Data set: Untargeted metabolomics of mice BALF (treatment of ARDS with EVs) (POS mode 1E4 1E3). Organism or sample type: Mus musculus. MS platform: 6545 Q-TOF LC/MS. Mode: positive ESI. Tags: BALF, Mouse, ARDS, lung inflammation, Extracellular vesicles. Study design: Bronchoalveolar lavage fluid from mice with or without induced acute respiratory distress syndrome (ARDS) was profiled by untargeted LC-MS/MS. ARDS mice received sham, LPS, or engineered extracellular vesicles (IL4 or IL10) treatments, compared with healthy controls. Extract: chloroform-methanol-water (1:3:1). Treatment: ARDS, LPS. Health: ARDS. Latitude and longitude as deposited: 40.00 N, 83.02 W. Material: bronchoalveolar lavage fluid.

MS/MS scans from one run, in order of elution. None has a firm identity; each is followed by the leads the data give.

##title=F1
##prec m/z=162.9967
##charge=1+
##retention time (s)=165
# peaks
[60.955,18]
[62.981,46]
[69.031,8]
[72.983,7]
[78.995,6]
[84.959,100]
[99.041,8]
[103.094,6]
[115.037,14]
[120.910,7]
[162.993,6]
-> Reads as inorganic or metal-containing ion. A better scan would help confirm this.

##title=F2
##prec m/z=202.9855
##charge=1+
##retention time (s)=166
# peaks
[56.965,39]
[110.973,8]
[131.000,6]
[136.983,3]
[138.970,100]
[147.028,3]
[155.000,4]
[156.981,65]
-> Reads as inorganic or metal-containing ion.

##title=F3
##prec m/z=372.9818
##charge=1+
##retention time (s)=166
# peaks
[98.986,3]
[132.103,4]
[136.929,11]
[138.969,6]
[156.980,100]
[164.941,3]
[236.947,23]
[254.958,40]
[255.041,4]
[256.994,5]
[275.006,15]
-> Reads as inorganic or metal-containing ion.

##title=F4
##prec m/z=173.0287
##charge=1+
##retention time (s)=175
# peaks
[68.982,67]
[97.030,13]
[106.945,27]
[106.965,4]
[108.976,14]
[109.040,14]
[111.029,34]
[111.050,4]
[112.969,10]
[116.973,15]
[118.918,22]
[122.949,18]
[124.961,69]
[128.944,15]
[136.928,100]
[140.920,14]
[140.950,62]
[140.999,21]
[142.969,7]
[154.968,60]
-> Reads as inorganic or metal-containing ion.

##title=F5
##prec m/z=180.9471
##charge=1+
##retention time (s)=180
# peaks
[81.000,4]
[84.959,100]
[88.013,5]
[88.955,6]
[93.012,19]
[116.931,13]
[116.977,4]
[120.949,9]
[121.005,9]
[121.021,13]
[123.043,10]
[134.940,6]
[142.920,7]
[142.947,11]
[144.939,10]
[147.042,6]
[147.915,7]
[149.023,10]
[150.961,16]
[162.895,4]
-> Reads as inorganic or metal-containing ion.

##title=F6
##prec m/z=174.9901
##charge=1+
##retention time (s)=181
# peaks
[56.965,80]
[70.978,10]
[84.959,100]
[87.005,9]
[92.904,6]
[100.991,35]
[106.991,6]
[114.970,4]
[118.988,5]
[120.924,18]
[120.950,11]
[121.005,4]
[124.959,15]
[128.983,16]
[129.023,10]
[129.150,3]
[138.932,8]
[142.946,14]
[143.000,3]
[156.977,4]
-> Reads as inorganic or metal-containing ion.

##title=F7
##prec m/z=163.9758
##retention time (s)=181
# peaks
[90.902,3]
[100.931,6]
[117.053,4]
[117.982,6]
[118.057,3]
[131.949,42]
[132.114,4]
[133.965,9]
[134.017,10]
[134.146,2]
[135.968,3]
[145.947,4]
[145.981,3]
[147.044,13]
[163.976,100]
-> Reads as inorganic or metal-containing ion. A better scan would help confirm this.

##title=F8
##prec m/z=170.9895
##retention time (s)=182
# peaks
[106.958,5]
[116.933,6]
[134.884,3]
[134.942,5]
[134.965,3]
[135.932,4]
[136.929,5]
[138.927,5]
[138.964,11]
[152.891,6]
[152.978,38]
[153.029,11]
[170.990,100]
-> Tentatively dihydroxyfumaric acid, O=C(O)C(O)=C(O)C(=O)O (C4H4O6, [M+Na]+). A better scan would help confirm this.
Possible structures for C4H4O6 [M+Na]+ (probability): dihydroxyfumaric acid, O=C(O)C(O)=C(O)C(=O)O (0.58); other (0.42)
Fragment ions: 170.990: C4H4NaO6+ (precursor); 152.978: C4H2NaO5+ loss of H2O; 138.964: C3NaO5+ loss of CH4O

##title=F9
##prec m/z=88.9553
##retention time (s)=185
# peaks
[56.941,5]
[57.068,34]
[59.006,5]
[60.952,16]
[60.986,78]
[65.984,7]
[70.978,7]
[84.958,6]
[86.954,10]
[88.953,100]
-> Reads as inorganic or metal-containing ion.

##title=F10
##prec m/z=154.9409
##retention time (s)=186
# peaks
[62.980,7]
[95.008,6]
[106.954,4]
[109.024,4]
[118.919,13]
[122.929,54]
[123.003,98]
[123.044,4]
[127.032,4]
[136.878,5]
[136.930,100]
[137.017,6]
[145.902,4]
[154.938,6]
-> Reads as inorganic or metal-containing ion. A better scan would help confirm this.

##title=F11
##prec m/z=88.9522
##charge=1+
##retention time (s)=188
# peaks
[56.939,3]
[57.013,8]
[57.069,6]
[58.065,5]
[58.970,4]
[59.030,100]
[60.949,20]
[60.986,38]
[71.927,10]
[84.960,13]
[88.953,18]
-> Reads as inorganic or metal-containing ion. A better scan would help confirm this.

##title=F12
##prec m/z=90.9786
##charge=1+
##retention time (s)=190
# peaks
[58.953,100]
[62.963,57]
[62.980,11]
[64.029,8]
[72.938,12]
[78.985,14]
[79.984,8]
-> Reads as inorganic or metal-containing ion.

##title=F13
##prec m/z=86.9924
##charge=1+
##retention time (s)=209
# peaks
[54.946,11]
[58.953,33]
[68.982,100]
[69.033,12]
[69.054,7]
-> Reads as inorganic or metal-containing ion.

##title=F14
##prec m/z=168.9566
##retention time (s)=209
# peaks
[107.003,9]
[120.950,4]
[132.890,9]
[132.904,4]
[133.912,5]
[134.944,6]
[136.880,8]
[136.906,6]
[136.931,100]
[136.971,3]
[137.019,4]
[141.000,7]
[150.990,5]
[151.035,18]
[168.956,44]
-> Reads as inorganic or metal-containing ion.

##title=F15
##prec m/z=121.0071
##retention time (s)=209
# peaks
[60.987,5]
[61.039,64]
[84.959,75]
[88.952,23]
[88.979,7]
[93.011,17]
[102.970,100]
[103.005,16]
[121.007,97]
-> Reads as inorganic or metal-containing ion.

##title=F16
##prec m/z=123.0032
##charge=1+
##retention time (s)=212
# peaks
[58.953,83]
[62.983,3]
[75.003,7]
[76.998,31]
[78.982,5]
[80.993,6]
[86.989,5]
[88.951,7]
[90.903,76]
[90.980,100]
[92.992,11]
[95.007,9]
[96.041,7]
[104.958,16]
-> Reads as inorganic or metal-containing ion. A better scan would help confirm this.

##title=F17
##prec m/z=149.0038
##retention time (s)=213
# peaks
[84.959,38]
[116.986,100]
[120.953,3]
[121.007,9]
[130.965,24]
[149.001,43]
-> Reads as inorganic or metal-containing ion.

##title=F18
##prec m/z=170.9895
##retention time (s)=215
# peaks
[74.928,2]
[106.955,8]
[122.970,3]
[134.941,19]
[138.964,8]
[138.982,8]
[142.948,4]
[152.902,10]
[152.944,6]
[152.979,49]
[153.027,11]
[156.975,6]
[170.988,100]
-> C4H4NaO6+; most likely C4H4O6 as [M+Na]+. No structure assigned.

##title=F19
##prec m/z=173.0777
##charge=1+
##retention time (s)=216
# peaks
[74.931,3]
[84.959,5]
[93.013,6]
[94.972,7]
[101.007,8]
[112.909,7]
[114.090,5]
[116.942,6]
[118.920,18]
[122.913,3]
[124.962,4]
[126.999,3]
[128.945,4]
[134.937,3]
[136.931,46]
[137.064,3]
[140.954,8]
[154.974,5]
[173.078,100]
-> Reads as inorganic or metal-containing ion. A better scan would help confirm this.
